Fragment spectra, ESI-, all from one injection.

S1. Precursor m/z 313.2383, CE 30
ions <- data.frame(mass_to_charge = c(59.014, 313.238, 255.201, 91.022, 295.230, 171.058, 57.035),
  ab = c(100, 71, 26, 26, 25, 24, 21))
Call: Composition C18H33O4-; not identified further. A better scan would help confirm this. The spectrum may be mixed. Observed at 198 s.
Peaks: 57.035 C3H5O-; 59.014 C2H3O2-; 313.238 C18H33O4- (precursor)

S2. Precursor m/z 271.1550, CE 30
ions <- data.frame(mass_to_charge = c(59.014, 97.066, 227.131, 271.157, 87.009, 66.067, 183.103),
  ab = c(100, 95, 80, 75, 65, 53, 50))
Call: Best ion formula, uncertain: C14H23O5-. The spectrum may be mixed. Observed at 198 s.
Peaks: 59.014 C2H3O2-; 87.009 C3H3O3-; 97.066 C6H9O-; 183.103 C10H15O3- (loss of C4H8O2); 271.157 C14H23O5- (precursor)

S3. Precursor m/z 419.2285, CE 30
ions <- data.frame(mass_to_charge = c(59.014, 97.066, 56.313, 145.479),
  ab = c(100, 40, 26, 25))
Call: Best ion formula, uncertain: C20H35O9-. A better scan would help confirm this. The spectrum may be mixed. Observed at 198 s.
Peaks: 59.014 C2H3O2-; 97.066 C6H9O-

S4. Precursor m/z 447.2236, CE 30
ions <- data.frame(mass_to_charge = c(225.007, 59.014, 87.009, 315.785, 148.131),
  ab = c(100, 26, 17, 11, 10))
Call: Best ion formula, uncertain: C21H35O10-. This ion alone may not settle the call. Some main peaks are unassigned, so the spectrum may be mixed. The spectrum may be mixed. Observed at 198 s.

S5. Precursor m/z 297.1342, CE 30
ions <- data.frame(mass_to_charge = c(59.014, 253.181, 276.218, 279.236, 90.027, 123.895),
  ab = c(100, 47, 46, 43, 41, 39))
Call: Composition C15H21O6-; not identified further. A better scan would help confirm this. The spectrum may be mixed. Observed at 195 s.

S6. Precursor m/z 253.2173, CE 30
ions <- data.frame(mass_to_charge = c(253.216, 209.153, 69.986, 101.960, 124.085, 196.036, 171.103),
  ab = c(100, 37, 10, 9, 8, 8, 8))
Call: Composition C16H29O2-; not identified further. A better scan would help confirm this. The spectrum may be mixed. Observed at 196 s.

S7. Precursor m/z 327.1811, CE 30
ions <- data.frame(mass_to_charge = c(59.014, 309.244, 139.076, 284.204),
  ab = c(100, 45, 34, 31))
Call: Best ion formula, uncertain: C17H27O6-. The spectrum may be mixed. Observed at 195 s.
Peaks: 59.014 C2H3O2-; 139.076 C8H11O2-

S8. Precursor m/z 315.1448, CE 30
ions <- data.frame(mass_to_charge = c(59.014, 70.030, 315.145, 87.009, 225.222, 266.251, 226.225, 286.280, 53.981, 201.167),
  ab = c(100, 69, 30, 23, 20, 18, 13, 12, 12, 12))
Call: Best ion formula, uncertain: C15H23O7-. A better scan would help confirm this. The spectrum may be mixed. Observed at 196 s.

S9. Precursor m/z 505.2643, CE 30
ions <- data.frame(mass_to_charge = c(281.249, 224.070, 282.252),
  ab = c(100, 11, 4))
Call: Not annotated. The spectrum may be mixed. Observed at 198 s.

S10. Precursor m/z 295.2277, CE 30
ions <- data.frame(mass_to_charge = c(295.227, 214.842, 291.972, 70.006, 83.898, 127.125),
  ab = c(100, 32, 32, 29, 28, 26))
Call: Composition C18H31O3-; not identified further. This ion alone may not settle the call. The spectrum may be mixed. Observed at 198 s.

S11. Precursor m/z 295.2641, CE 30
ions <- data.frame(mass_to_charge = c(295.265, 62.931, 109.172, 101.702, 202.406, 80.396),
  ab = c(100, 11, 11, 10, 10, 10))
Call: Best ion formula, uncertain: C19H35O2-. A better scan would help confirm this. The spectrum may be mixed. Observed at 195 s.

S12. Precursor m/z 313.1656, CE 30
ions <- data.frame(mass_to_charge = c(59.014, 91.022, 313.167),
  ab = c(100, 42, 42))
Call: Composition C16H25O6-; not identified further. A better scan would help confirm this. The spectrum may be mixed. Observed at 197 s.
Ranked candidates for C15H24O4 [M+HCOO]-: CC1CCC2C(C)COC3OC4(C)CCC1C32OO4, p=21%; Peribysin P, C=C(CO)C12OC1C1(C)C(C)CCCC1C(O)C2O, p=3%; none of these, p=76%
Peaks: 59.014 C2H3O2-; 313.167 C16H25O6- (precursor)

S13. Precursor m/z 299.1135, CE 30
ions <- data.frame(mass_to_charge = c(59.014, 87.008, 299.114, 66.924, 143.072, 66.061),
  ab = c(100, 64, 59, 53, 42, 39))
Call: Best ion formula, uncertain: C14H19O7-. The spectrum may be mixed. Observed at 198 s.
Peaks: 59.014 C2H3O2-; 87.008 C3H3O3-; 299.114 C14H19O7- (precursor)

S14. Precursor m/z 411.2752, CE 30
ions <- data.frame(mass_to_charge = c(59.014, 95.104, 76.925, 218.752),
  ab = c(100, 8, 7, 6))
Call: Best ion formula, uncertain: C23H39O6-. The spectrum may be mixed. Observed at 196 s.
Peaks: 59.014 C2H3O2-

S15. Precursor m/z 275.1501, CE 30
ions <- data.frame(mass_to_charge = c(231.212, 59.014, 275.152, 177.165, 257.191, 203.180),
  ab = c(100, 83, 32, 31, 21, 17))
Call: Best ion formula, uncertain: C13H23O6-. A better scan would help confirm this. The spectrum may be mixed. Observed at 197 s.

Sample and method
Species: Caenorhabditis elegans
MS platform: Thermo Orbitrap ID-X Tribrid
Study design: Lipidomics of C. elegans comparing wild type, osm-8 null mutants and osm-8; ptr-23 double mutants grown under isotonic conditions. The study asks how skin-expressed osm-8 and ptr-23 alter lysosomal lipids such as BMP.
Time: day 1 adult
Material: whole worms (day 1 adults)
Genotype: wild type
Method: negative mode lipidomics, C18
Medium: NGM plates with OP50, 51 mM NaCl
Data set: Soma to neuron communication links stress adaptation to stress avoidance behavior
